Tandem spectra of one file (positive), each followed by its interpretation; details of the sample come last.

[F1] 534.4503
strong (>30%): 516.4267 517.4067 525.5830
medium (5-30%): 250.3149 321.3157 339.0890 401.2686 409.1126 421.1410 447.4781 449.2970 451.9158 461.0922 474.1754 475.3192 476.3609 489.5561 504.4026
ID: Best ion formula, uncertain: C33H60NO4+. This scan alone may not settle the call. Some main peaks are unassigned, so the spectrum may be mixed. Retention time: 15.4 min.

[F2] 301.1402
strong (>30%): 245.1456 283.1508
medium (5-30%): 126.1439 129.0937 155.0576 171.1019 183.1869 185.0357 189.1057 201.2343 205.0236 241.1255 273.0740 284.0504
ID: The ion is C16H22NaO4+. This ion alone may not settle the call. Retention time: 15.5 min.

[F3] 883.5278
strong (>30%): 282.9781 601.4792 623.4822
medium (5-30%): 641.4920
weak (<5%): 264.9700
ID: Probably PI 38:6, C47H79O13P, as [M+H]+. This scan alone may not settle the call. Retention time: 15.6 min.
Fragment ions: 601.4792 C38H65O5+ | 623.4822 C44H63O2+

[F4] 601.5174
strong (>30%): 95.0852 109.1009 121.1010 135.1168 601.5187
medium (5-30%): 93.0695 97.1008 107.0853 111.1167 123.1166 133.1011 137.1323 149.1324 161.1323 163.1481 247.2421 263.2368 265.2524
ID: Ion C39H69O4+, likely [M+H-H2O]+ of C39H70O5; structure open. Retention time: 15.7 min.
Fragment ions: 93.0695 C7H9+ | 95.0852 C7H11+ | 97.1008 C7H13+ | 107.0853 C8H11+ | 109.1009 C8H13+ | 111.1167 C8H15+ | 121.1010 C9H13+ | 123.1166 C9H15+ | 133.1011 C10H13+ | 135.1168 C10H15+ | 137.1323 C10H17+ | 149.1324 C11H17+ | 161.1323 C12H17+ | 163.1481 C12H19+ | 247.2421 C18H31+ | 263.2368 C18H31O+ | 265.2524 C18H33O+ | 601.5187 precursor

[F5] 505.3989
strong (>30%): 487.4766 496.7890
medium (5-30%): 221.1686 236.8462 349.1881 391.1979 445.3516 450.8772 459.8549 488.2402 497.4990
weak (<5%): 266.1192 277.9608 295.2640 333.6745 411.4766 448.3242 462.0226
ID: Best ion formula, uncertain: C30H53N2O4+. This scan alone may not settle the call. Some main peaks are unassigned, so the spectrum may be mixed. Retention time: 15.8 min.

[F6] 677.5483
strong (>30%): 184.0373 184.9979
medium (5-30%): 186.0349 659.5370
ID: Best ion formula, uncertain: C37H76N2O6P+. The selected precursor is its M+2 isotope peak. Retention time: 16.0 min.

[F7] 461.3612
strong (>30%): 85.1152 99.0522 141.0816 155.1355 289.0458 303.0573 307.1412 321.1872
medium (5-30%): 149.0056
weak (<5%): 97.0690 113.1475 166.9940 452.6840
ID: Best ion formula, uncertain: C29H49O4+. This scan alone may not settle the call. Some main peaks are unassigned, so the spectrum may be mixed. Retention time: 16.1 min.

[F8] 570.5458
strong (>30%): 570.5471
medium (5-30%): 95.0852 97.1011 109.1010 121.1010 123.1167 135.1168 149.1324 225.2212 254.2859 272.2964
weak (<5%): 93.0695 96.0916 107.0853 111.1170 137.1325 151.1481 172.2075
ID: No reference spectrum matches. No confident formula. Low-mass fragments fit 151.1481 C11H19+, 149.1324 C11H17+, 137.1325 C10H17+, 135.1168 C10H15+, 123.1167 C9H15+, 121.1010 C9H13+, 111.1170 C8H15+, 109.1010 C8H13+, 107.0853 C8H11+, 97.1011 C7H13+, 95.0852 C7H11+, 93.0695 C7H9+. Retention time: 16.1 min.

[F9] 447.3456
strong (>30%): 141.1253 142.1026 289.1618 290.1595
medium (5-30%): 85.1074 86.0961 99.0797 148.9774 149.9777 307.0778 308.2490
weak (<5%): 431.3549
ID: Best ion formula, uncertain: C28H47O4+. Some main peaks are unassigned, so the spectrum may be mixed. Retention time: 16.2 min.

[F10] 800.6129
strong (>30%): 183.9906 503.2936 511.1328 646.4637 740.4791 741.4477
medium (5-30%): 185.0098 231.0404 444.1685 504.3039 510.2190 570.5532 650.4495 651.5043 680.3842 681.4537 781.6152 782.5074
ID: Best ion formula, uncertain: C45H87NO8P+. Some main peaks are unassigned, so the spectrum may be mixed. Retention time: 16.2 min.

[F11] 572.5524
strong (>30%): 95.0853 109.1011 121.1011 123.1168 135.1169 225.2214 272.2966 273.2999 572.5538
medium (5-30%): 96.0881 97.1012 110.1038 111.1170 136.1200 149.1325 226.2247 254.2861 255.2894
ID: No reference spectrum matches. No confident formula. Low-mass fragments fit 149.1325 C11H17+, 135.1169 C10H15+, 123.1168 C9H15+, 121.1011 C9H13+, 111.1170 C8H15+, 109.1011 C8H13+, 97.1012 C7H13+, 95.0853 C7H11+. Retention time: 16.2 min.

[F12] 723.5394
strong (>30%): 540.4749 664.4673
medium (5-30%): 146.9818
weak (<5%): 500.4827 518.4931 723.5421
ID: Tentatively the lipid SM 34:2;O2 (C39H77N2O6P, [M+Na]+). Retention time: 16.2 min.
Fragment ions: 146.9818 C2H5NaO4P+ | 664.4673 C36H68NNaO6P+ (C3H9N lost) | 723.5421 precursor

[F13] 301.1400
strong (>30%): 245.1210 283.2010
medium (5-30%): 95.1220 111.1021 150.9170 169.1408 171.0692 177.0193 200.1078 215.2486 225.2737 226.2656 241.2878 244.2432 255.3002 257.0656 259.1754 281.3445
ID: The ion is C16H22NaO4+. This ion alone may not settle the call. Retention time: 16.3 min.

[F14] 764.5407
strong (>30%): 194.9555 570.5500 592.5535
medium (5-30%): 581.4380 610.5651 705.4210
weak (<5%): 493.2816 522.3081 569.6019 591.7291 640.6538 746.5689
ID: Best ion formula, uncertain: C40H79NO10P+. This scan alone may not settle the call. Retention time: 16.3 min.
Fragment ions: 194.9555 C3H2NO7P+• | 581.4380 C34H61O7+

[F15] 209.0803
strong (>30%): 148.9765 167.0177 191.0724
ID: Ion C11H13O4+, likely [M+H]+ of C11H12O4; structure open. Some main peaks are unassigned, so the spectrum may be mixed. Retention time: 16.4 min.

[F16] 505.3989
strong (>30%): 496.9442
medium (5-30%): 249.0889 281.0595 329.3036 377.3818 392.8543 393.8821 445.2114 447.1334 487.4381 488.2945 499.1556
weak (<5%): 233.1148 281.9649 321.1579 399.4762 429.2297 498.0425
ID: Best ion formula, uncertain: C30H53N2O4+. This scan alone may not settle the call. Some main peaks are unassigned, so the spectrum may be mixed. Retention time: 16.5 min.

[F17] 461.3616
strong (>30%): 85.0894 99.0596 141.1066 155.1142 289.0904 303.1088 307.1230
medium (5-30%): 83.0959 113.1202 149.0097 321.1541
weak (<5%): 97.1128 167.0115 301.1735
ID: Best ion formula, uncertain: C29H49O4+. This scan alone may not settle the call. Some main peaks are unassigned, so the spectrum may be mixed. Retention time: 16.6 min.

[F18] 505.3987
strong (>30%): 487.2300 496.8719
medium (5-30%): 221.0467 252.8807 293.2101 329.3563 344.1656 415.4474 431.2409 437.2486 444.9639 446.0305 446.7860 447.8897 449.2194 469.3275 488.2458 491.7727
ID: Best ion formula, uncertain: C30H53N2O4+. This scan alone may not settle the call. Some main peaks are unassigned, so the spectrum may be mixed. Retention time: 16.9 min.

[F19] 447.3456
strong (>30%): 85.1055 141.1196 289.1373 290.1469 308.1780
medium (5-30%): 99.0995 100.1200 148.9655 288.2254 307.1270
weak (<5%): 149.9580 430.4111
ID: Best ion formula, uncertain: C28H47O4+. This scan alone may not settle the call. Some main peaks are unassigned, so the spectrum may be mixed. Retention time: 16.9 min.

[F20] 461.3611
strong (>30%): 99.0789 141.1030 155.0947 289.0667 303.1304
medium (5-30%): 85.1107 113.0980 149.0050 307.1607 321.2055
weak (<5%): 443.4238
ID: Best ion formula, uncertain: C29H49O4+. This scan alone may not settle the call. Some main peaks are unassigned, so the spectrum may be mixed. Retention time: 16.9 min.

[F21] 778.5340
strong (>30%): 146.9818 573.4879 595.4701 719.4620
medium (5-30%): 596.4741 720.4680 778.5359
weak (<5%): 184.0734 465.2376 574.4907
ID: Best ion formula, uncertain: C42H78NNaO8P+. Likely class: Glycerophospholipids. Retention time: 16.9 min.
Fragment ions: 146.9818 C2H5NaO4P+ | 573.4879 C37H65O4+ | 719.4620 C39H69NaO8P+ (C3H9N lost) | 778.5359 precursor

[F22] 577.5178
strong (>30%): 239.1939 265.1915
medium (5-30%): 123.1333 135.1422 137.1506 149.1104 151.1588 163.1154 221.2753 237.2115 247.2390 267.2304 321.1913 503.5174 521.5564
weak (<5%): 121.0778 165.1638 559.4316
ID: The ion is C37H69O4+. This scan alone may not settle the call. Retention time: 17.0 min.

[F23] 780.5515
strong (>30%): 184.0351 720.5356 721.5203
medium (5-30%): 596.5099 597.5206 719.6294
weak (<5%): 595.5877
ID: The ion is C44H79NO8P+. This scan alone may not settle the call. Retention time: 17.0 min.

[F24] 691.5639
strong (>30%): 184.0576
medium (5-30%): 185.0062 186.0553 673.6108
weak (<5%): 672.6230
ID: Reads as inorganic or metal-containing ion. This scan alone may not settle the call. Retention time: 17.1 min.

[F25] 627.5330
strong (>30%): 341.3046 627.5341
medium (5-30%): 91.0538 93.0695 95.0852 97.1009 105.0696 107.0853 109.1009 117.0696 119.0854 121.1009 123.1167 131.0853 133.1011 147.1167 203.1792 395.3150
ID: Best ion formula, uncertain: C41H71O4+. Retention time: 17.2 min.
Fragment ions: 91.0538 C7H7+ | 93.0695 C7H9+ | 95.0852 C7H11+ | 97.1009 C7H13+ | 105.0696 C8H9+ | 107.0853 C8H11+ | 109.1009 C8H13+ | 117.0696 C9H9+ | 119.0854 C9H11+ | 121.1009 C9H13+ | 123.1167 C9H15+ | 131.0853 C10H11+ | 133.1011 C10H13+ | 147.1167 C11H15+ | 203.1792 C15H23+ | 341.3046 C21H41O3+ | 395.3150 C24H43O4+ | 627.5341 precursor

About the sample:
Species: Homo sapiens
Instrument: LTQ Velos ETD
Method: LC-MS/MS lipidomics positive mode
Material: blood plasma
Clinical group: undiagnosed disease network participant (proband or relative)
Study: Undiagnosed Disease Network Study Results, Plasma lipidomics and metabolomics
